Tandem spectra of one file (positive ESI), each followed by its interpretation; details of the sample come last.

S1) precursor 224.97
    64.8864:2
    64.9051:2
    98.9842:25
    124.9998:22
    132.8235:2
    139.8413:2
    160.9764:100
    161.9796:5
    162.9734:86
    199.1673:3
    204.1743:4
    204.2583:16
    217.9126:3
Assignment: Reads as inorganic or metal-containing ion. Confidence 0.80. Retention 10.4 min.

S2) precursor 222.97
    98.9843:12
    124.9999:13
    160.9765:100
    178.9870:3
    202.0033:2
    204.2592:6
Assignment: Likely calcium adduct ion: CaC8H6NO2Cl+. Confidence 0.63. Retention 11.3 min.

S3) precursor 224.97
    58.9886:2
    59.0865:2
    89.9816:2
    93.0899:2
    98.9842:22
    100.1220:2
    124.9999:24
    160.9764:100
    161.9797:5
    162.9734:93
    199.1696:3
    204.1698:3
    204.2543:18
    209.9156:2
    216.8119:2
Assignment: Reads as inorganic or metal-containing ion. Confidence 0.80. Retention 11.7 min.

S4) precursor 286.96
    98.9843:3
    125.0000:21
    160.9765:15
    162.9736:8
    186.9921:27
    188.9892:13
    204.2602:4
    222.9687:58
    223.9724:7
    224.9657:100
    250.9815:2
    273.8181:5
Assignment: Reads as inorganic or metal-containing ion. Confidence 0.80. Retention 11.5 min.

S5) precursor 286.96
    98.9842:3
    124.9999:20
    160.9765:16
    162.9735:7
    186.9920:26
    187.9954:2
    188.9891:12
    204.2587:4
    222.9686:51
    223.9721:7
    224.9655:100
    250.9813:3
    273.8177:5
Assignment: Reads as inorganic or metal-containing ion. Confidence 0.80. Retention 10.7 min.

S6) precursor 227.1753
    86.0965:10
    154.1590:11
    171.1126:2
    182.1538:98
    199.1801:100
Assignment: Low-mass fragments fit 154.1590 C10H20N+, 86.0965 C5H12N+. Retention 9.9 min.

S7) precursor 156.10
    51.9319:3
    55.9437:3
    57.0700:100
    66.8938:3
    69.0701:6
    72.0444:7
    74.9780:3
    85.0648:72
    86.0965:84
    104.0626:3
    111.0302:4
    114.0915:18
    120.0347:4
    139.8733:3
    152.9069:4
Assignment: Low-mass fragments fit 114.0915 C6H12NO+, 86.0965 C5H12N+, 85.0648 C5H9O+, 72.0444 C3H6NO+, 57.0700 C4H9+. Commonly read as 86.0965 (leucine or isoleucine immonium), though other structures fit. Retention 11.1 min.

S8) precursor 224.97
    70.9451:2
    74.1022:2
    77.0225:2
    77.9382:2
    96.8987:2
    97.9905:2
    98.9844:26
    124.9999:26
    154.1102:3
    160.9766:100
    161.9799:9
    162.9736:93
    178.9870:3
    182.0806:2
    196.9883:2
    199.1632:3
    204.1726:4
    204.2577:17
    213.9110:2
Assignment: Reads as inorganic or metal-containing ion. Confidence 0.80. Retention 10.8 min.

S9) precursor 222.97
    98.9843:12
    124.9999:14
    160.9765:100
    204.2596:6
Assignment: Likely calcium adduct ion: CaC8H6NO2Cl+. Confidence 0.63. Retention 9.5 min.

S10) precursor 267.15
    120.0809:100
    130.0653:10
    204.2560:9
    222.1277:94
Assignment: Low-mass fragments fit 130.0653 C9H8N+, 120.0809 C8H10N+. Commonly read as 120.0809 (phenylalanine immonium), though other structures fit. Retention 11.2 min.

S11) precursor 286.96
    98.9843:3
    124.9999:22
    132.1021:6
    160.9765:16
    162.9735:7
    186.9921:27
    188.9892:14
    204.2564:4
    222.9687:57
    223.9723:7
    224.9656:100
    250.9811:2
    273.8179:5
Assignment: Reads as inorganic or metal-containing ion. Confidence 0.80. Retention 10.2 min.

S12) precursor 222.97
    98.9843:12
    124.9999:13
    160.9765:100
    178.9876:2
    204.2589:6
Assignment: Likely calcium adduct ion: CaC8H6NO2Cl+. Confidence 0.63. Retention 11.7 min.

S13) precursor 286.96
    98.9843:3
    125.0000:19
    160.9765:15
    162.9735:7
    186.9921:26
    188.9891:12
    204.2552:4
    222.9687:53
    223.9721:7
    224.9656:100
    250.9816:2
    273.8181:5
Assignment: Reads as inorganic or metal-containing ion. Confidence 0.80. Retention 12.2 min.

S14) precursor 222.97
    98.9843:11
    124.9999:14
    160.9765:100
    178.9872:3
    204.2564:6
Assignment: Likely calcium adduct ion: CaC8H6NO2Cl+. Confidence 0.63. Retention 10.6 min.

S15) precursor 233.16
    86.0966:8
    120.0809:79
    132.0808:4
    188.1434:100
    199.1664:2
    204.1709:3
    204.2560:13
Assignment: Low-mass fragments fit 86.0966 C5H12N+. Retention 10.3 min.

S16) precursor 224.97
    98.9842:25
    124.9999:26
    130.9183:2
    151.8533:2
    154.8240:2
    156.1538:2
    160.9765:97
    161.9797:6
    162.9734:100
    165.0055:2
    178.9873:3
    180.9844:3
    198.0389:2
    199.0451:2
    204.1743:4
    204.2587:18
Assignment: Reads as inorganic or metal-containing ion. Confidence 0.80. Retention 9.4 min.

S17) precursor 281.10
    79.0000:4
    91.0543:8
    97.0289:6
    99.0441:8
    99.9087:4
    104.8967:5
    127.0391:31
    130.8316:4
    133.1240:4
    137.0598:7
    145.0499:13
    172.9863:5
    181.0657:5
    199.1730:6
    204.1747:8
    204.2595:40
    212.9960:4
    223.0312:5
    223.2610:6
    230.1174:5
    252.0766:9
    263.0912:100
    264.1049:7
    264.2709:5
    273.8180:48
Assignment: Low-mass fragments fit 137.0598 C8H9O2+, 127.0391 C6H7O3+, 99.0441 C5H7O2+, 91.0543 C7H7+. Retention 9.3 min.

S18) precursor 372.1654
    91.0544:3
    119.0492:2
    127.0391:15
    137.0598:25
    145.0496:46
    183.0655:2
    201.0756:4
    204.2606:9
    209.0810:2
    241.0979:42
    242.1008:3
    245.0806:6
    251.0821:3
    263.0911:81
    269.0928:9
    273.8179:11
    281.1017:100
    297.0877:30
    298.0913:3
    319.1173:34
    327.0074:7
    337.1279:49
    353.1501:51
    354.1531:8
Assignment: Low-mass fragments fit 145.0496 C6H9O4+, 137.0598 C8H9O2+, 127.0391 C6H7O3+. Retention 9.3 min.

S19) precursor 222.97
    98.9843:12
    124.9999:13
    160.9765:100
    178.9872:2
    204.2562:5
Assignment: Likely calcium adduct ion: CaC8H6NO2Cl+. Confidence 0.63. Retention 10.0 min.

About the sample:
Species named by the depositors: Bacteria
Mass spectrometer: LTQ Orbitrap
Preparation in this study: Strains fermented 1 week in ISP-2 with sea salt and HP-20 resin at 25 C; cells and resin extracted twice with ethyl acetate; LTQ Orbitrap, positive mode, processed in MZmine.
Study design: Spore-forming bacteria isolated from marine sediments were fermented and their ethyl acetate extracts profiled by LC-HRMS/MS. Molecular networking was used to compare secondary metabolite production between isolation locations and strains, with medium blanks as controls.
Material: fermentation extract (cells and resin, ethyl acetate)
Strain: isolate KP072
Medium: ISP-2 broth with sea salt
Method: LTQ Orbitrap positive mode
Project: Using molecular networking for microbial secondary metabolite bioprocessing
